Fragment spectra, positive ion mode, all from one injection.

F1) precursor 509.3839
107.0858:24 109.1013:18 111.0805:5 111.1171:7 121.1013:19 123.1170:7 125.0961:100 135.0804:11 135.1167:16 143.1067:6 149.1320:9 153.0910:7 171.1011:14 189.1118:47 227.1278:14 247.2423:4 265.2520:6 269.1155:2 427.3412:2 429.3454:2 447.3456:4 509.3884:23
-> By mass alone: 149.1320 C11H17+, 143.1067 C8H15O2+, 135.1167 C10H15+, 135.0804 C9H11O+, 125.0961 C8H13O+, 123.1170 C9H15+, 121.1013 C9H13+, 111.1171 C8H15+, 111.0805 C7H11O+, 109.1013 C8H13+, 107.0858 C8H11+. tR 7.2 min.

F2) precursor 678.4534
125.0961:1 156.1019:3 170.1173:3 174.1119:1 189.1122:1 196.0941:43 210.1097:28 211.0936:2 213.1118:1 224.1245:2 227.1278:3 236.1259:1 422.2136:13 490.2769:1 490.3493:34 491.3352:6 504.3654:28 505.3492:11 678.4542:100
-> By mass alone: 170.1173 C9H16NO2+, 156.1019 C8H14NO2+. tR 7.2 min.

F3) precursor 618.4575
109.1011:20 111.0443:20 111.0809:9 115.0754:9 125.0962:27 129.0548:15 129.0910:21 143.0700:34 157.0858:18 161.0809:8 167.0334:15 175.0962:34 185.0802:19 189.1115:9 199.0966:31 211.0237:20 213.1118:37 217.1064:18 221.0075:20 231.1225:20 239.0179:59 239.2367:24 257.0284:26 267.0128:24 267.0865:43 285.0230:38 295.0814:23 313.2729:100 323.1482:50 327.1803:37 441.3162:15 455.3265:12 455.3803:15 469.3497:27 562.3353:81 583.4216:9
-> By mass alone: 161.0809 C7H13O4+, 157.0858 C8H13O3+, 143.0700 C7H11O3+, 129.0910 C7H13O2+, 129.0548 C6H9O3+, 125.0962 C8H13O+, 115.0754 C6H11O2+, 111.0809 C7H11O+, 111.0443 C6H7O2+, 109.1011 C8H13+. tR 7.2 min.

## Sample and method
Listed for the study as a whole: Homo sapiens, Felis catus
Acquired on: qExactive
Study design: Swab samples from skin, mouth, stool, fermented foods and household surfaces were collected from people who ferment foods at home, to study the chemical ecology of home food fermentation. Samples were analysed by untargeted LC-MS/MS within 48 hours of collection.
Extract: 70% methanol swab extract
Method: C18 reversed phase, positive mode, QExactive, data-dependent MS/MS
Title: Fermentation Festival Samples GNPS
MassIVE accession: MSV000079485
